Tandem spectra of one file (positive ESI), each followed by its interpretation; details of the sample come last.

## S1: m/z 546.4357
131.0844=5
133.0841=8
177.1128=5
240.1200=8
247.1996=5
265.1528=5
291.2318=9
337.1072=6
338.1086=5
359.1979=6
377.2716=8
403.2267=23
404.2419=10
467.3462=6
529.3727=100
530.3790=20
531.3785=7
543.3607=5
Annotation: Tentative composition C30H60NO7+. This scan alone may not settle the call. Some main peaks are unassigned, so the spectrum may be mixed. tR 6.4 min.

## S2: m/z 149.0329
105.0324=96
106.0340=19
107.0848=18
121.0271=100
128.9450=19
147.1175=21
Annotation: Tentative composition C7H5N2O2+. This spectrum alone may not be enough to confirm it. tR 6.2 min.

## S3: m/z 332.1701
105.0006=5
105.0334=37 (C7H5O+)
106.0344=6
128.0661=5
137.0541=5
149.0598=100 (C9H9O2+)
150.0632=13
165.0669=5
167.0693=12 (C9H11O3+)
185.1810=7
201.0867=5
212.0506=6
230.0096=5
245.1028=6
257.1247=5
275.0240=8
306.0647=6
310.6920=6
Annotation: Tentative composition C15H26NO7+. This spectrum alone may not be enough to confirm it. tR 1.5 min.

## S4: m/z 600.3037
131.0851=9 (C10H11+)
141.0701=10 (C11H9+)
144.0565=13
180.0786=8 (C13H10N+)
187.0750=11 (C12H11O2+)
189.0900=8 (C12H13O2+)
233.1214=8
249.1121=100 (C14H17O4+)
250.1169=23
251.1271=10 (C14H19O4+)
267.1226=54 (C14H19O5+)
268.1298=14 (C17H18NO2+)
365.1374=10
391.1604=7
458.9452=8
510.9045=7
564.2721=7 (C29H42NO10+ (loss of 2 H2O))
584.3135=7
Annotation: Tentative composition C29H46NO12+. This scan alone may not settle the call. tR 2.6 min.

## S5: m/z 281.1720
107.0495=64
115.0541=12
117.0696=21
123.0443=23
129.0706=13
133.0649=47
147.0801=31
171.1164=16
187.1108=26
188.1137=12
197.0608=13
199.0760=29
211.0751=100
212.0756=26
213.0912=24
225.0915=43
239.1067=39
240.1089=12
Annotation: Tentative composition C16H25O4+. This spectrum alone may not be enough to confirm it. tR 5.7 min.

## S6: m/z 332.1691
105.0332=33 (C7H5O+)
106.0408=4
148.9926=4
149.0595=100 (C9H9O2+)
149.0994=4
150.0614=25
151.0675=4
155.0868=5
168.0899=4
175.0742=5 (C11H11O2+)
188.0656=4
232.1255=4
232.8955=4
234.1564=4
237.0617=4
239.0218=4
243.1399=5
262.0130=4
Annotation: Tentative composition C15H26NO7+. This spectrum alone may not be enough to confirm it. tR 0.9 min.

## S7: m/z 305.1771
94.0431=8
122.0380=13
123.0428=6
137.0602=100 (C8H9O2+)
138.0636=25
180.0309=6
186.1292=11
187.1696=6
201.1240=6 (C14H17O+)
213.0972=9
222.1627=7
232.0921=7
232.1284=6
238.0882=7
239.0033=6
241.0843=10
285.2767=10
303.2933=10
Annotation: Likely formula C18H24O4 ([M+H]+, ion C18H25O4+). tR 2.0 min.

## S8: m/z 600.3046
158.0697=6
161.0962=5 (C11H13O+)
187.0737=11 (C12H11O2+)
188.0800=7
189.0903=12 (C12H13O2+)
204.0796=10 (C15H10N+)
205.0834=5
217.0784=5
219.1018=8 (C13H15O3+)
221.1126=5
231.1038=7
249.1123=100 (C14H17O4+)
250.1165=17
251.1268=11 (C14H19O4+)
267.1231=51 (C14H19O5+)
268.1279=6
323.0950=5 (C12H19O10+)
598.2660=6
Annotation: Tentative composition C29H46NO12+. This scan alone may not settle the call. tR 2.7 min.

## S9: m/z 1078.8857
115.1114=53 (C7H15O+)
117.0916=39 (C6H13O2+)
173.1530=100 (C10H21O2+)
189.1466=31 (C10H21O3+)
190.1542=28
231.1936=45 (C13H27O3+)
232.1979=27
233.1775=41
249.2068=41
268.1598=31
283.1146=27 (C14H19O6+)
291.2309=29 (C19H31O2+)
307.2427=29
309.1309=33 (C16H21O6+)
347.2751=56
679.4644=31 (C46H63O4+)
827.8837=28
1062.7911=64
Annotation: Tentative composition C71H116NO6+. This scan alone may not settle the call. tR 8.5 min.

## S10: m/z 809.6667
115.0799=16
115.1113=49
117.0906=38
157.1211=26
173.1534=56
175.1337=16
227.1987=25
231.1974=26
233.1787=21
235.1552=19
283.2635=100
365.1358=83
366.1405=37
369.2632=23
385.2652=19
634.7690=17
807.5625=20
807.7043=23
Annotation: Tentative composition C56H86N2Na+. This ion alone may not settle the call. tR 9.3 min.

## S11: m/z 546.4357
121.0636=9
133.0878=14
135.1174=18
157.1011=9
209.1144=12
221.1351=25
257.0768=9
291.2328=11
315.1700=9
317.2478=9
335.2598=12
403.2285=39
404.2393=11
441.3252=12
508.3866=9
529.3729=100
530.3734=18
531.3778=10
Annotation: Tentative composition C30H60NO7+. This scan alone may not settle the call. Some main peaks are unassigned, so the spectrum may be mixed. tR 6.4 min.

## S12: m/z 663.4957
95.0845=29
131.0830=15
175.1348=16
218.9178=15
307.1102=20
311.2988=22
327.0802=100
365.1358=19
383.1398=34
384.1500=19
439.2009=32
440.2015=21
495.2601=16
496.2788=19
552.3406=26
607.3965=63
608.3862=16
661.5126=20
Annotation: Tentative composition C36H68N2NaO7+. This spectrum alone may not be enough to confirm it. tR 8.9 min.

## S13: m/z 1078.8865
115.1141=40
116.1145=36
173.1520=100 (C10H21O2+)
174.1638=44
231.1920=93 (C13H27O3+)
290.2422=42
307.1593=36
380.1778=45
407.3047=42
464.3796=38
465.3741=36 (C32H49O2+)
482.3652=36 (C31H48NO3+)
487.1278=36
757.3734=40
767.5131=38 (C50H71O6+)
1061.7574=40
1061.8086=69
1063.7816=55
Annotation: Tentative composition C71H116NO6+. This scan alone may not settle the call. tR 8.5 min.

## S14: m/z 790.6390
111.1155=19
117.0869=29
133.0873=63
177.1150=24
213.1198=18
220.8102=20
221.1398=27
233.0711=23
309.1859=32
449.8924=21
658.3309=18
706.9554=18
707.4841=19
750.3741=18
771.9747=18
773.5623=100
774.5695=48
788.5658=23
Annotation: Tentative composition C44H89NO8P+. This scan alone may not settle the call. tR 6.6 min.

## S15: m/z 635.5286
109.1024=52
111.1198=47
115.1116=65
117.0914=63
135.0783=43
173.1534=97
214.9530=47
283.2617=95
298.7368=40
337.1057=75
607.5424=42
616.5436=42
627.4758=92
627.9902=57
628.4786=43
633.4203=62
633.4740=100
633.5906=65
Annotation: Tentative composition C39H71O6+. This scan alone may not settle the call. tR 9.0 min.

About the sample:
Species: Homo sapiens
Instrument: maXis
Material: skin swab
Dataset: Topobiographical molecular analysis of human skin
